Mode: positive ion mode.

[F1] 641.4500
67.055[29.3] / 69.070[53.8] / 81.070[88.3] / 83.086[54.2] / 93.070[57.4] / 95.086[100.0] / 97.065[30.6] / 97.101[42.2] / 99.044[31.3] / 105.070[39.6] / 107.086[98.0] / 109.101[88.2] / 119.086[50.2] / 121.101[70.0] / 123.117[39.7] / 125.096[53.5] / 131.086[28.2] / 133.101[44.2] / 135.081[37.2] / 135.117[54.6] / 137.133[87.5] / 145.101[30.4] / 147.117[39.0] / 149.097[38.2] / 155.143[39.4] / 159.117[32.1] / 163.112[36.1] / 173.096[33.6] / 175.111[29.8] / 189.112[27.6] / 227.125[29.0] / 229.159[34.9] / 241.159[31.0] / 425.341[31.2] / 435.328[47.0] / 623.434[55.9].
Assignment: Low-mass fragments fit 163.112 C11H15O+, 159.117 C12H15+, 147.117 C11H15+, 145.101 C11H13+, 137.133 C10H17+, 135.117 C10H15+, 131.086 C10H11+, 123.117 C9H15+, 119.086 C9H11+, 109.101 C8H13+, 107.086 C8H11+, 105.070 C8H9+, 97.101 C7H13+, 95.086 C7H11+, 93.070 C7H9+, 83.086 C6H11+, 81.070 C6H9+, 69.070 C5H9+, 67.055 C5H7+. Formula candidates: C32H65O12+ (96% of fragment height). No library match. Eluted at 5.1 min.

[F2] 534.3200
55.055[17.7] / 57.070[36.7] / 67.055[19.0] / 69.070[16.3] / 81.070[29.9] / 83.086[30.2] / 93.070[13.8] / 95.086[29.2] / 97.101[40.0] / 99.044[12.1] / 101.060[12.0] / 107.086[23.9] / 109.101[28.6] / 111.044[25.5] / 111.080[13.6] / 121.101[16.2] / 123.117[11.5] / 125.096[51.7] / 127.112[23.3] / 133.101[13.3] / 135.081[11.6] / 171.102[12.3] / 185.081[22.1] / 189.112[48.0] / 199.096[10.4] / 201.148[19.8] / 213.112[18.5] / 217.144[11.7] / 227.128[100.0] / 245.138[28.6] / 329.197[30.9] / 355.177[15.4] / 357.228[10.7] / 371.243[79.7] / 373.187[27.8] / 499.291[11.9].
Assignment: Low-mass fragments fit 123.117 C9H15+, 109.101 C8H13+, 107.086 C8H11+, 97.101 C7H13+, 95.086 C7H11+, 93.070 C7H9+, 83.086 C6H11+, 81.070 C6H9+, 69.070 C5H9+, 67.055 C5H7+, 57.070 C4H9+, 55.055 C4H7+. Formula candidates: C26H49NO8P+ (100% of fragment height). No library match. Eluted at 5.1 min.

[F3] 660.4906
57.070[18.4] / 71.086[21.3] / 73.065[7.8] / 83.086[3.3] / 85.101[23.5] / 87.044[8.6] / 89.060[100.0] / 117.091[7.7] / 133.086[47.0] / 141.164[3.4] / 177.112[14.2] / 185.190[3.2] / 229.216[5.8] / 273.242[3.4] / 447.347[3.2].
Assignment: [M+NH4]+ of C32H66O12; a weak lead is CCCCCCCCCCOCCOCCOCCOCCOCCOCCOCCOCCOCCOCCOCCO or something close to it. Likely class: Organooxygen compounds. (p = 0.61). Eluted at 5.2 min.
Ranked candidates for C32H66O12 [M+NH4]+: CCCCCCCCCCOCCOCCOCCOCCOCCOCCOCCOCCOCCOCCOCCO (0.61) | other (0.39)
Fragment ions: 229.216 = C14H29O2+ | 177.112 = C8H17O4+ | 117.091 = C6H13O2+ | 89.060 = C4H9O2+ | 87.044 = C4H7O2+ | 85.101 = C6H13+ | 73.065 = C4H9O+ | 71.086 = C5H11+ | 57.070 = C4H9+

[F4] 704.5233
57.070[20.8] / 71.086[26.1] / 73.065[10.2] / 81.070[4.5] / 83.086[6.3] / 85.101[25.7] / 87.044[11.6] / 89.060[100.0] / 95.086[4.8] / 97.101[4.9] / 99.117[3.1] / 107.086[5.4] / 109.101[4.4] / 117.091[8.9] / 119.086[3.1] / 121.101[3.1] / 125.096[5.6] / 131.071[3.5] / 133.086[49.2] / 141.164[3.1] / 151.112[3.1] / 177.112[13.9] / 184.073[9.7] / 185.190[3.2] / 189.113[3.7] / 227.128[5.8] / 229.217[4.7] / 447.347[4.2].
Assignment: Best ion formula, uncertain: C36H75NNaO10+. This ion alone may not settle the call. (p = 0.64). Eluted at 5.2 min.
Fragment ions: 229.217 = C14H29O2+ | 227.128 = C12H19O4+ | 117.091 = C6H13O2+ | 109.101 = C8H13+ | 107.086 = C8H11+ | 97.101 = C7H13+ | 95.086 = C7H11+ | 87.044 = C4H7O2+ | 85.101 = C6H13+ | 83.086 = C6H11+ | 81.070 = C6H9+ | 73.065 = C4H9O+ | 71.086 = C5H11+ | 57.070 = C4H9+

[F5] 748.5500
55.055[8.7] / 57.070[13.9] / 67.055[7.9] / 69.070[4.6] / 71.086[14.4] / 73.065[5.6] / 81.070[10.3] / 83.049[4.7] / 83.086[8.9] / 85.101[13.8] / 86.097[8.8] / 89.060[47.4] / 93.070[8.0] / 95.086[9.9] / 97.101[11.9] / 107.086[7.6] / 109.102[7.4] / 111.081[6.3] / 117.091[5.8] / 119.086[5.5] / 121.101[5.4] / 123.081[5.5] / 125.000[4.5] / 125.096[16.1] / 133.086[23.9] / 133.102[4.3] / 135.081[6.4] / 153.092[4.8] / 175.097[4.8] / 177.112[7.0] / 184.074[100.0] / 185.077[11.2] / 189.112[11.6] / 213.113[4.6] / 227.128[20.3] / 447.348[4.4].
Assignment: Best ion formula, uncertain: C40H79NO9P+. This ion alone may not settle the call. (p = 0.59). Eluted at 5.2 min.
Fragment ions: 227.128 = C12H19O4+ | 213.113 = C11H17O4+ | 189.112 = C9H17O4+ | 184.074 = C5H15NO4P+ | 175.097 = C8H15O4+ | 153.092 = C9H13O2+ | 125.000 = C2H6O4P+ | 119.086 = C9H11+ | 117.091 = C6H13O2+ | 111.081 = C7H11O+ | 109.102 = C8H13+ | 107.086 = C8H11+ | 97.101 = C7H13+ | 95.086 = C7H11+ | 93.070 = C7H9+ | 86.097 = C5H12N+ | 85.101 = C6H13+ | 83.086 = C6H11+ | 83.049 = C5H7O+ | 81.070 = C6H9+ | 73.065 = C4H9O+ | 71.086 = C5H11+ | 69.070 = C5H9+ | 67.055 = C5H7+ | 57.070 = C4H9+ | 55.055 = C4H7+

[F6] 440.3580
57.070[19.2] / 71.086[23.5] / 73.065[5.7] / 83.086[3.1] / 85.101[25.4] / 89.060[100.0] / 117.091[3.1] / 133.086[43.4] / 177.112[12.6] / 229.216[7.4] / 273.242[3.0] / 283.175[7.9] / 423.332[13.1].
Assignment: [M+NH4]+ of C22H46O7; a weak lead is CCCCCCCCCCOCCOCCOCCOCCOCCOCCO or something close to it. Likely class: Organooxygen compounds. (p = 0.64). Eluted at 5.2 min.
Ranked candidates for C22H46O7 [M+NH4]+: CCCCCCCCCCOCCOCCOCCOCCOCCOCCO (0.64) | CC(C)CCCCCCCOCCOCCOCCOCCOCCOCCO (0.06) | other (0.30)
Fragment ions: 423.332 = C22H47O7+ loss of NH3 | 283.175 = C12H27O7+ | 229.216 = C14H29O2+ | 177.112 = C8H17O4+ | 89.060 = C4H9O2+ | 85.101 = C6H13+ | 73.065 = C4H9O+ | 71.086 = C5H11+ | 57.070 = C4H9+

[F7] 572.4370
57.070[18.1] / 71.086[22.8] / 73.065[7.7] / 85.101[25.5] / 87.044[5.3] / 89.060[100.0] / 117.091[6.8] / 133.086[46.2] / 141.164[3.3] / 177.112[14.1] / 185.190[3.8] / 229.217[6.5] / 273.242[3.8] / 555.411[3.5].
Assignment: [M+NH4]+ of C28H58O10; a weak lead is CCCCCCCCCCOCCOCCOCCOCCOCCOCCOCCOCCOCCO or something close to it. Likely class: Organooxygen compounds. (p = 0.54). Eluted at 5.2 min.
Ranked candidates for C28H58O10 [M+NH4]+: CCCCCCCCCCOCCOCCOCCOCCOCCOCCOCCOCCOCCO (0.54) | CC(C)CCCCCCCOCCOCCOCCOCCOCCOCCOCCOCCOCCO (0.04) | other (0.42)
Fragment ions: 229.217 = C14H29O2+ | 177.112 = C8H17O4+ | 117.091 = C6H13O2+ | 89.060 = C4H9O2+ | 87.044 = C4H7O2+ | 85.101 = C6H13+ | 73.065 = C4H9O+ | 71.086 = C5H11+ | 57.070 = C4H9+

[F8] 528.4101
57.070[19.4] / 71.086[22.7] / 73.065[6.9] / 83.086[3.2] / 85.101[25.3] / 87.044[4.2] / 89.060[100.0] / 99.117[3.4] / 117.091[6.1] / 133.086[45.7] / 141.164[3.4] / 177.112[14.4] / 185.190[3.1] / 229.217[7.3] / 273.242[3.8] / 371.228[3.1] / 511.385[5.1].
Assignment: [M+NH4]+ of C26H54O9; probably CCCCCCCCCCOCCOCCOCCOCCOCCOCCOCCOCCO or a near isomer. Likely class: Organooxygen compounds. (p = 0.71). Eluted at 5.2 min.
Ranked candidates for C26H54O9 [M+NH4]+: CCCCCCCCCCOCCOCCOCCOCCOCCOCCOCCOCCO (0.71) | other (0.29)
Fragment ions: 511.385 = C26H55O9+ loss of NH3 | 229.217 = C14H29O2+ | 177.112 = C8H17O4+ | 117.091 = C6H13O2+ | 89.060 = C4H9O2+ | 87.044 = C4H7O2+ | 85.101 = C6H13+ | 73.065 = C4H9O+ | 71.086 = C5H11+ | 57.070 = C4H9+

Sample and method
Source: Homo sapiens
Instrument: Q Exactive
Method: C18 positive ESI, Q Exactive
Material: arm skin
Extract: ethanol-water (9:1)
Clinical group: healthy
Project: Amerindians UrbanizationGradient
MassIVE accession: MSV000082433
